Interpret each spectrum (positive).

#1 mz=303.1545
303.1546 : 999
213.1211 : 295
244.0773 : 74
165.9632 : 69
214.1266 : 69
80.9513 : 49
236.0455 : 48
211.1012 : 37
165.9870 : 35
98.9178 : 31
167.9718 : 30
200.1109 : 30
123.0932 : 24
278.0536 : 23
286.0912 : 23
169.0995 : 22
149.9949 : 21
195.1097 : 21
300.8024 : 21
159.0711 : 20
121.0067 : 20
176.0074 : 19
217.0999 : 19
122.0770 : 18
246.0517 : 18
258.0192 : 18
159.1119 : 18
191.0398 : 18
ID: No annotation. RT = 16 s

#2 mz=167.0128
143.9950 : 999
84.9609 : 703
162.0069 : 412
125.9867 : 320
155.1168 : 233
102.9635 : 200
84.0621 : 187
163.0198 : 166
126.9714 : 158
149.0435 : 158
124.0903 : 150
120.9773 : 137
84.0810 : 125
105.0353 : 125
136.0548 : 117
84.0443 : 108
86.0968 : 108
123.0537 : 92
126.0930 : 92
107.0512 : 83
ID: Reads as inorganic or metal-containing ion. A better scan would help confirm this. RT = 46 s

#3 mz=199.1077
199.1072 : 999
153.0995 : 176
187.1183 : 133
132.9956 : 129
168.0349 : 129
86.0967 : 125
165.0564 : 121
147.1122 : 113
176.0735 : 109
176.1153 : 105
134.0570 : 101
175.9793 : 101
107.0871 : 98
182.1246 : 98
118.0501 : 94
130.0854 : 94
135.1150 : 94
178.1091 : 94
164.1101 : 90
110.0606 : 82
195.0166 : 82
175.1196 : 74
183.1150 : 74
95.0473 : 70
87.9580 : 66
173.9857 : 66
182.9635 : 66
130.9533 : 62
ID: Ion formula probably C9H15N2O3+. RT = 53 s

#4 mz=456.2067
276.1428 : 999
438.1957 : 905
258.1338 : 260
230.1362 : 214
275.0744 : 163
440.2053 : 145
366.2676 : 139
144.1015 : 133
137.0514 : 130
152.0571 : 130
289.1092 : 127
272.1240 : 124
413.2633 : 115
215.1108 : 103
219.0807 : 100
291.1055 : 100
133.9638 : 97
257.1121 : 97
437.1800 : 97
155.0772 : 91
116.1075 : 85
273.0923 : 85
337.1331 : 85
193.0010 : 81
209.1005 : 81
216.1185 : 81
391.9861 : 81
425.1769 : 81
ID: Mass differences fit H2O to 438.1957, C6H12O6 to 276.1428. By mass alone: 116.1075 C6H14NO+. RT = 70 s

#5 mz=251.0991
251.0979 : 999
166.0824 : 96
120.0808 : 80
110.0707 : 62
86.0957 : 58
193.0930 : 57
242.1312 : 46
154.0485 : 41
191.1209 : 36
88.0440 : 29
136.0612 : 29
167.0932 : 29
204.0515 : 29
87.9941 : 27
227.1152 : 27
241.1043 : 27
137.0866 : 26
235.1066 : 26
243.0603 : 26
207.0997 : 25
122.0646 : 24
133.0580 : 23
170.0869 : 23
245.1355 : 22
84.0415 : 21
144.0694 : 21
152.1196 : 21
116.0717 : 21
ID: By mass alone: 120.0808 C8H10N+, 110.0707 C5H8N3+, 86.0957 C5H12N+. Commonly read as 120.0808 (phenylalanine immonium), 110.0707 (histidine immonium), 86.0957 (leucine or isoleucine immonium), though other structures fit. RT = 102 s

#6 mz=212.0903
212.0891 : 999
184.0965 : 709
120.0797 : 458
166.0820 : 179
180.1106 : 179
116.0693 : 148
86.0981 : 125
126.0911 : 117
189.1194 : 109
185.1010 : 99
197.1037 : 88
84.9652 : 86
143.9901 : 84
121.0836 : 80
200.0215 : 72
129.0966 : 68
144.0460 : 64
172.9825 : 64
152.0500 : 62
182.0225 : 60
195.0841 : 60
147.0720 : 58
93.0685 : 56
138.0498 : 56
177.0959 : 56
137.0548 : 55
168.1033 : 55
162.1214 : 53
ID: Mass differences fit CO to 184.0965, C3H2O3 to 126.0911. RT = 103 s

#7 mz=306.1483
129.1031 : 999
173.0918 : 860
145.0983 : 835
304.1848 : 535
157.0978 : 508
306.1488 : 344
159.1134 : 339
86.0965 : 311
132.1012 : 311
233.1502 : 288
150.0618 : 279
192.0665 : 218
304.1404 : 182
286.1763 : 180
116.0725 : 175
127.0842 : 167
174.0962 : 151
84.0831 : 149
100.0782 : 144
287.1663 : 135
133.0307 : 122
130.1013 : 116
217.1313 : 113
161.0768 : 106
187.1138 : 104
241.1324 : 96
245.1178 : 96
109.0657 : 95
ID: By mass alone: 173.0918 C7H13N2O3+, 129.1031 C6H13N2O+, 109.0657 C7H9O+, 86.0965 C5H12N+. Commonly read as 86.0965 (leucine or isoleucine immonium), though other structures fit. RT = 111 s

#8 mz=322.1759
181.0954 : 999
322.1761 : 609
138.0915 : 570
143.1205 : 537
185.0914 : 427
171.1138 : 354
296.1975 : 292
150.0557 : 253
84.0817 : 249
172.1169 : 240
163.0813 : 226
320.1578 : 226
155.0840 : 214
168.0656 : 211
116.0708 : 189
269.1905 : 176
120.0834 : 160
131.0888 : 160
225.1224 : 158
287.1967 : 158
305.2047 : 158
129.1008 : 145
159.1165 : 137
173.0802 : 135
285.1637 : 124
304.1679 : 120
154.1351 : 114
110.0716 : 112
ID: By mass alone: 159.1165 C12H15+, 116.0708 C5H10NO2+, 84.0817 C5H10N+. Commonly read as 84.0817 (lysine or pipecolate immonium), though other structures fit. RT = 130 s

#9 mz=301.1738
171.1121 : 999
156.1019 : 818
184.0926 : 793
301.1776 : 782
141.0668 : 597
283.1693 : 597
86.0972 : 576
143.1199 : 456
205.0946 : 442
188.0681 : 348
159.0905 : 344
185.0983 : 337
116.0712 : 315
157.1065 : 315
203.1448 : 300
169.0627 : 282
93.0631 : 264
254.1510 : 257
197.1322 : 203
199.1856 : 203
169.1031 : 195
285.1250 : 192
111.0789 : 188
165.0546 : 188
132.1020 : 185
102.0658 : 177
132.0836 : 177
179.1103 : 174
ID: Ion formula probably C14H25N2O5+. The call may need more than this one scan. RT = 139 s

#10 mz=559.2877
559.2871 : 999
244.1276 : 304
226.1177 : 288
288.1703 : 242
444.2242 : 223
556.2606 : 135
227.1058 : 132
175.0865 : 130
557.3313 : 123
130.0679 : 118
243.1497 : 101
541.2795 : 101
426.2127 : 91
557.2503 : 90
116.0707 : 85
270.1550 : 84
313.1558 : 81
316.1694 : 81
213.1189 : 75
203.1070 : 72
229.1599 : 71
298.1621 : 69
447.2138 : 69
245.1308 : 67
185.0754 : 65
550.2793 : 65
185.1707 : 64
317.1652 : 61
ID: Mass differences fit H2O to 541.2795. By mass alone: 116.0707 C5H10NO2+. RT = 140 s

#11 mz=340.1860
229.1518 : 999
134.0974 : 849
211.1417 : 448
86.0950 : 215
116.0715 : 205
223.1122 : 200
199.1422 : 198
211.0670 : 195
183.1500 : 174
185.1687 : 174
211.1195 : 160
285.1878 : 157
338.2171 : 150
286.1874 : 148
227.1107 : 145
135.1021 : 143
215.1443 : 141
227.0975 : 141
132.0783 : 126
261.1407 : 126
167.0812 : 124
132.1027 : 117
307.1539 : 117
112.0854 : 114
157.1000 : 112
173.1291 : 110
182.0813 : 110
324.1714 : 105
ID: By mass alone: 134.0974 C9H12N+, 132.1027 C6H14NO2+, 116.0715 C5H10NO2+. RT = 163 s

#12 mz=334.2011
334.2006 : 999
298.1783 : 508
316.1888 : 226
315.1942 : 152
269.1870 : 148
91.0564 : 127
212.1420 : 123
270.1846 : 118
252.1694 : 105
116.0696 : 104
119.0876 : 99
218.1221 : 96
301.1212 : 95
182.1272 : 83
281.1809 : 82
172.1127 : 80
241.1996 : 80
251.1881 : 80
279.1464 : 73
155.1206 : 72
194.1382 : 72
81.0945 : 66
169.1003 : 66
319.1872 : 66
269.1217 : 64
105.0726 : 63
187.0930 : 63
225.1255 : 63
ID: Ion C19H28NO4+, likely [M+H]+ of C19H27NO4; structure open. RT = 183 s

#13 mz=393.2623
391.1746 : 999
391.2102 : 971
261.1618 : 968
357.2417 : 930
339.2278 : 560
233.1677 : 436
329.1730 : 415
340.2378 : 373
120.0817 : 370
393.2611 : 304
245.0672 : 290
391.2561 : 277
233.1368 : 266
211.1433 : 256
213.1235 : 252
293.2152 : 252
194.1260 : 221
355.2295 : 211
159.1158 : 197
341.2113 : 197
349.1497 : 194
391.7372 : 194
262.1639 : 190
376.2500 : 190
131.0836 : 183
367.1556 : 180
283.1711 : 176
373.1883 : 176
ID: Mass differences fit 2 H2O to 357.2417. By mass alone: 120.0817 C8H10N+. Commonly read as 120.0817 (phenylalanine immonium), though other structures fit. RT = 215 s

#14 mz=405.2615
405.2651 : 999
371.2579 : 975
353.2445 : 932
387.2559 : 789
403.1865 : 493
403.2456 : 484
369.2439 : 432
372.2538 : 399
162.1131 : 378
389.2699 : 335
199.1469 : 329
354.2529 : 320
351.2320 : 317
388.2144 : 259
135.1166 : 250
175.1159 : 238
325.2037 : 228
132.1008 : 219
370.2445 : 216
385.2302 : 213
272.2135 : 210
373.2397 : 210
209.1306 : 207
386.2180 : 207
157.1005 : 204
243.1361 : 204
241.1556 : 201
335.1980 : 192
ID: Ion formula probably C24H37O5+. The call may need more than this one scan. RT = 216 s

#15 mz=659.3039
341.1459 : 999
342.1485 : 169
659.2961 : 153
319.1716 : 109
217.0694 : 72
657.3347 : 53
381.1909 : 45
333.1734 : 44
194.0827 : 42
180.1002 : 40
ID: Ion formula probably C34H44N4NaO8+. Another ion of the same compound would help confirm this. RT = 221 s.
Peaks: 180.1002 C8H15NNaO2+ | 333.1734 C11H26N4NaO6+

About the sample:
Source: Mus musculus
MS platform: maXis
Preparation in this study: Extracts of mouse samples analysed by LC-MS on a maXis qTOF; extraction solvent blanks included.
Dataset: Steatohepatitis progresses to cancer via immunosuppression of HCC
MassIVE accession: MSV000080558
